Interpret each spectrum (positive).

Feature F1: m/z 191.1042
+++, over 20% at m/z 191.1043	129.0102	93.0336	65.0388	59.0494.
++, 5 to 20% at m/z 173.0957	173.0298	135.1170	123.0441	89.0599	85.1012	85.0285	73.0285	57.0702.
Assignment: Best ion formula, uncertain: C10H16NaO2+. Confidence 0.89. RT 5.2 min.
Peak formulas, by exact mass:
  57.0702 C4H9+
  59.0494 C3H7O+
  65.0388 C5H5+
  73.0285 C3H5O2+
  85.0285 C4H5O2+
  85.1012 C6H13+
  93.0336 C6H5O+ loss of C4H11NaO
  191.1043 C10H16NaO2+ precursor

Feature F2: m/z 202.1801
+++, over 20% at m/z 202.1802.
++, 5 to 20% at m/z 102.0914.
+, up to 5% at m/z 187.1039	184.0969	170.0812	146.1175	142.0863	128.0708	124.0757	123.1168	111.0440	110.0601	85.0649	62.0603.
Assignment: Likely 4-Hydroxy-1-(2-hydroxyethyl)-2,2,6,6-tetramethylpiperidine, CC1(C)CC(O)CC(C)(C)N1CCO (C11H23NO2, [M+H]+). Confidence 0.76. RT 5.2 min.
Peak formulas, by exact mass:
  62.0603 C2H8NO+
  85.0649 C5H9O+
  102.0914 C5H12NO+
  123.1168 C9H15+ loss of C2H9NO2
  146.1175 C7H16NO2+ loss of C4H8
  202.1802 C11H24NO2+ precursor
Chance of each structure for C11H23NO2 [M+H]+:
  4-Hydroxy-1-(2-hydroxyethyl)-2,2,6,6-tetramethylpiperidine, CC1(C)CC(O)CC(C)(C)N1CCO: 0.76
  1-(2-hydroxyethyl)-2,2,5,6-tetramethylpiperidin-4-ol, CC1C(O)CC(C)(C)N(CCO)C1C: 0.04
  1-(2-hydroxyethyl)-2,2,5,5-tetramethylpiperidin-4-ol, CC1(C)CN(CCO)C(C)(C)CC1O: 0.04
  none of these: 0.16

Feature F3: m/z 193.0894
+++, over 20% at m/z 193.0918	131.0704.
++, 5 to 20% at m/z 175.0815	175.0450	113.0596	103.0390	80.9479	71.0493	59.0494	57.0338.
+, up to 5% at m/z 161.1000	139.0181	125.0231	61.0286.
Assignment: Best ion formula, uncertain: C8H17O3S+. Confidence 0.87. RT 5.2 min.
Peak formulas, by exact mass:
  57.0338 C3H5O+
  59.0494 C3H7O+
  71.0493 C4H7O+
  103.0390 C4H7O3+ loss of C4H10S
  113.0596 C6H9O2+ loss of C2H8OS
  131.0704 C6H11O3+ loss of C2H6S

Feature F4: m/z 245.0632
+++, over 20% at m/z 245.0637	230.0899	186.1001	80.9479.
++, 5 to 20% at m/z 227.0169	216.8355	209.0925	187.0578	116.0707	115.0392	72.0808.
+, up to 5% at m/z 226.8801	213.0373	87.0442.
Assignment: By mass alone: 115.0392 C5H7O3+, 87.0442 C4H7O2+. No confident formula. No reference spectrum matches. RT 5.2 min.

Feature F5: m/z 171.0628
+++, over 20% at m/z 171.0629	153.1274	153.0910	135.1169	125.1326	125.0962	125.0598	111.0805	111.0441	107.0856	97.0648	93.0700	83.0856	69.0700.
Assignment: Likely formula C6H12O4 ([M+Na]+, ion C6H12NaO4+). RT 5.2 min.

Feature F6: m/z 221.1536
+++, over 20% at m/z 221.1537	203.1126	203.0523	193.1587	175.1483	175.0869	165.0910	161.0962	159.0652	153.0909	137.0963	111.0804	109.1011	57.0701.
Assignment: Likely formula C14H20O2 ([M+H]+, ion C14H21O2+). Confidence 0.78. RT 5.2 min.
Peak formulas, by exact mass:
  57.0701 C4H9+
  109.1011 C8H13+
  111.0804 C7H11O+
  137.0963 C9H13O+ loss of C5H8O
  153.0909 C9H13O2+ loss of C5H8
  161.0962 C11H13O+ loss of C3H8O
  165.0910 C10H13O2+ loss of C4H8
  175.1483 C13H19+ loss of CH2O2
  193.1587 C13H21O+ loss of CO
  221.1537 C14H21O2+ precursor
Chance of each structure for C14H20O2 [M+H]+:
  2,6-Di-tert-butyl-1,4-benzoquinone, CC(C)(C)C1=CC(=O)C=C(C(C)(C)C)C1=O: 0.06
  3,5-Di-tert-butyl-o-benzoquinone, CC(C)(C)C1=CC(=O)C(=O)C(C(C)(C)C)=C1: 0.06
  none of these: 0.88

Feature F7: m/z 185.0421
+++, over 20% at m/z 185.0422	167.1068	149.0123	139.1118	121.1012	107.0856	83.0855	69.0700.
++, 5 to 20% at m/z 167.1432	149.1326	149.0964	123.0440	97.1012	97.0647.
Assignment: The ion is C6H10NaO5+. RT 5.2 min.

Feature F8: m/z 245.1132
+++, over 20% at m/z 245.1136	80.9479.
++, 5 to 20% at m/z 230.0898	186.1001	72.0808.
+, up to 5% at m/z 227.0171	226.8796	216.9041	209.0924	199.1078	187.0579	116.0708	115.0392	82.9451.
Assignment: The ion is C10H17N2O5+. Confidence 0.99. RT 5.2 min.
Peak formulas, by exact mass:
  72.0808 C4H10N+
  115.0392 C5H7O3+
  116.0708 C5H10NO2+
  199.1078 C9H15N2O3+ loss of CH2O2
  209.0924 C10H13N2O3+ loss of 2 H2O
  230.0898 C9H14N2O5+•
  245.1136 C10H17N2O5+ precursor

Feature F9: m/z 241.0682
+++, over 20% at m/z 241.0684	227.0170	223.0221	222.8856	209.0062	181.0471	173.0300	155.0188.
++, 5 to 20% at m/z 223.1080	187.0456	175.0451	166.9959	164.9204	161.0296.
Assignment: The ion is C9H14NaO6+. RT 5.2 min.

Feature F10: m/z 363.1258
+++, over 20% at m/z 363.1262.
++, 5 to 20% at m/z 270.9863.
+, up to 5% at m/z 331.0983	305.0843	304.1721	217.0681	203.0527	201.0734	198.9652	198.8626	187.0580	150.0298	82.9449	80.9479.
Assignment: Likely formula C13H24O10 ([M+Na]+, ion C13H24NaO10+). RT 5.2 min.

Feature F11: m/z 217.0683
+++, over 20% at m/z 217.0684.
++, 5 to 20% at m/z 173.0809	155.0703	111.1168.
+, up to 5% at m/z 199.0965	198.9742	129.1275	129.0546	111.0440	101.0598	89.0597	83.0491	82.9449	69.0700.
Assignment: Best ion formula, uncertain: C7H14NaO6+. Possibly formed in the source. RT 5.3 min.

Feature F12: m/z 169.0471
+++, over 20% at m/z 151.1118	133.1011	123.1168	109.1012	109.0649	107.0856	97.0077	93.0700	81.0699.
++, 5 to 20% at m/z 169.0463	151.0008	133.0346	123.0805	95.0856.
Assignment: Best ion formula, uncertain: C6H10NaO4+. Some main peaks are unassigned, so the spectrum may be mixed. RT 5.3 min.

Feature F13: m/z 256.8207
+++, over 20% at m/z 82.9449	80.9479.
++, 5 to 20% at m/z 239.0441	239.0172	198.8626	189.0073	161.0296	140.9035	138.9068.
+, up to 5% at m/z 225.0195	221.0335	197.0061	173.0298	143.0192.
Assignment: Likely inorganic or metal-containing ion. Confidence 0.80. RT 5.3 min.

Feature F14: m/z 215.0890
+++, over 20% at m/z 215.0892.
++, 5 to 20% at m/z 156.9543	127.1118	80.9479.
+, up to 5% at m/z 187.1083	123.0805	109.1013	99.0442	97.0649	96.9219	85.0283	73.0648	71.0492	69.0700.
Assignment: Best ion formula, uncertain: C8H16NaO5+. The call may need more than this one scan. Confidence 0.74. RT 5.3 min.
Peak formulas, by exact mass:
  69.0700 C5H9+
  71.0492 C4H7O+
  73.0648 C4H9O+
  85.0283 C4H5O2+
  97.0649 C6H9O+
  99.0442 C5H7O2+
  123.0805 C8H11O+ loss of H5NaO4
  215.0892 C8H16NaO5+ precursor

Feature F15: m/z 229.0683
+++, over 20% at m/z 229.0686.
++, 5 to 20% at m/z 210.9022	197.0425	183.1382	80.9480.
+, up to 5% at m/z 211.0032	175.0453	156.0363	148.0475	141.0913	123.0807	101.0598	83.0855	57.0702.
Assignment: Likely formula C8H14O6 ([M+Na]+, ion C8H14NaO6+). RT 5.3 min.

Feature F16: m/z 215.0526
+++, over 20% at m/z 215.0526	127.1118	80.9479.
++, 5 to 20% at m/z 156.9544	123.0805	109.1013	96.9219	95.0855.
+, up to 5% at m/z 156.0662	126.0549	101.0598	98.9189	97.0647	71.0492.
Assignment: Best ion formula, uncertain: C7H12NaO6+. RT 5.3 min.

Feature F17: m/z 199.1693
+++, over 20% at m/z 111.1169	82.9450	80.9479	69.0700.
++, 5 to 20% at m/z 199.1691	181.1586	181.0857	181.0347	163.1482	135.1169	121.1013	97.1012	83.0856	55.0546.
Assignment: The ion is C12H23O2+. RT 5.3 min.

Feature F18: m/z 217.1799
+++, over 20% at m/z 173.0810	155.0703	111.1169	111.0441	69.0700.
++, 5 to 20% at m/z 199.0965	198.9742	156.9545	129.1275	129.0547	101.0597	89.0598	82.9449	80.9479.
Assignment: Likely formula C12H24O3 ([M+H]+, ion C12H25O3+). RT 5.3 min.

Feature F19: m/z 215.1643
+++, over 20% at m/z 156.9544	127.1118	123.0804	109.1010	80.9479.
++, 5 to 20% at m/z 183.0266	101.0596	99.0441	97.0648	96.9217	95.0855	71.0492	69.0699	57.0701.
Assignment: Best ion formula, uncertain: C12H23O3+. Confidence 0.59. RT 5.3 min.
Peak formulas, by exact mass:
  57.0701 C4H9+
  69.0699 C5H9+
  71.0492 C4H7O+
  95.0855 C7H11+
  97.0648 C6H9O+
  99.0441 C5H7O2+
  101.0596 C5H9O2+
  109.1010 C8H13+
  127.1118 C8H15O+ loss of C4H8O2

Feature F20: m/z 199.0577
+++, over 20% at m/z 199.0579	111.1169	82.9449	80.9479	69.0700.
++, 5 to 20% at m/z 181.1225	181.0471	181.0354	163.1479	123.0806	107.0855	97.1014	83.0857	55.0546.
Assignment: Best ion formula, uncertain: C7H12NaO5+. Some main peaks are unassigned, so the spectrum may be mixed. RT 5.3 min.

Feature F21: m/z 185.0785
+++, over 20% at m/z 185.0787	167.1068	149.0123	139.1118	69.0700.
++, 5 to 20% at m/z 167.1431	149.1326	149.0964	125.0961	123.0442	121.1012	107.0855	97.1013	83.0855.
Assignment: Best ion formula, uncertain: C7H14NaO4+. RT 5.3 min.

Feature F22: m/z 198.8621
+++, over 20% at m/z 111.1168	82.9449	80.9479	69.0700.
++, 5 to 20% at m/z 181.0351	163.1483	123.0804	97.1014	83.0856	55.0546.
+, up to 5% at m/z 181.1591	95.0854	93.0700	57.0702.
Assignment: No confident formula. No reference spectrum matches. RT 5.3 min.

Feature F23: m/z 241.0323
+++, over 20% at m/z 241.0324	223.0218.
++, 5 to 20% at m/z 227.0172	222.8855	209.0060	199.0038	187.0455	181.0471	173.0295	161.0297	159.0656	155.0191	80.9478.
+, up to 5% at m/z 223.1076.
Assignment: Precursor loses H2O to 223.0218, CH4O to 209.0060. No confident formula. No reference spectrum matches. RT 5.3 min.

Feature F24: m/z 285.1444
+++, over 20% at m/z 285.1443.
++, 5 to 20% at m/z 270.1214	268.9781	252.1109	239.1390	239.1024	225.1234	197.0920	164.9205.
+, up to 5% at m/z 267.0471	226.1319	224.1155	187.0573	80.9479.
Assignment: Best ion formula, uncertain: C13H21N2O5+. Confidence 0.67. RT 5.3 min.
Peak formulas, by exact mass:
  197.0920 C9H13N2O3+ loss of C4H8O2
  224.1155 C11H16N2O3+•
  225.1234 C11H17N2O3+ loss of C2H4O2
  226.1319 C11H18N2O3+•
  239.1024 C11H15N2O4+ loss of C2H6O
  239.1390 C12H19N2O3+ loss of CH2O2
  252.1109 C12H16N2O4+•
  270.1214 C12H18N2O5+•
  285.1443 C13H21N2O5+ precursor

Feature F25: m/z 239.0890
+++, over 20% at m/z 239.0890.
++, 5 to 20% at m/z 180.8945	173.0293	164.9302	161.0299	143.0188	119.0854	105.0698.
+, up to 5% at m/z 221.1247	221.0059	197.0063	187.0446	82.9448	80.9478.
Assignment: Best ion formula, uncertain: C10H16NaO5+. This ion alone may not settle the call. RT 5.3 min.

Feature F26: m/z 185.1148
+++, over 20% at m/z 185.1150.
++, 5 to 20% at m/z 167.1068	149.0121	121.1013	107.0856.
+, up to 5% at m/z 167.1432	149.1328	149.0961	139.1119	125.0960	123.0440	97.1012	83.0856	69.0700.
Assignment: Best ion formula, uncertain: C8H18NaO3+. This scan alone may not settle the call. RT 5.4 min.

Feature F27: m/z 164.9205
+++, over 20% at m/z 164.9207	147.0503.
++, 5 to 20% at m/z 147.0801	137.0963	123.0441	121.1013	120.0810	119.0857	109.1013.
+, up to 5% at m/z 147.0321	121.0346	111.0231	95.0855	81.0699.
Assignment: No confident formula. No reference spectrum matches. RT 5.4 min.

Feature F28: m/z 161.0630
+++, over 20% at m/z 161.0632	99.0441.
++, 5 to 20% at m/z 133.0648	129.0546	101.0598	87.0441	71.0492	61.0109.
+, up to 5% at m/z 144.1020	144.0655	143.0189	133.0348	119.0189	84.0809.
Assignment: Best ion formula, uncertain: C7H13O2S+. The call may need more than this one scan. Confidence 0.70. RT 5.4 min.
Peak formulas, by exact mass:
  61.0109 C2H5S+
  71.0492 C4H7O+ loss of C3H6OS
  87.0441 C4H7O2+ loss of C3H6S
  99.0441 C5H7O2+ loss of C2H6S
  101.0598 C5H9O2+ loss of C2H4S
  161.0632 C7H13O2S+ precursor

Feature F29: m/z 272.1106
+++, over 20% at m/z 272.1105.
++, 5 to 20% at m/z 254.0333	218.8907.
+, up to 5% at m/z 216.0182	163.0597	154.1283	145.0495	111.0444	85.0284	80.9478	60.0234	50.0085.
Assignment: The ion is C10H19NNaO6+. This ion alone may not settle the call. RT 5.4 min.

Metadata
Listed for the study as a whole: Synechococcus, environmental samples
Mass spectrometer: Q Exactive HF
Preparation in this study: Extracts analysed by reversed-phase LC-MS/MS on a Q Exactive HF in positive mode; triplicate injections.
Method: positive mode LC-MS/MS, Q Exactive HF
Data set: DOM Interlab-LCMS 2021 - Lab24
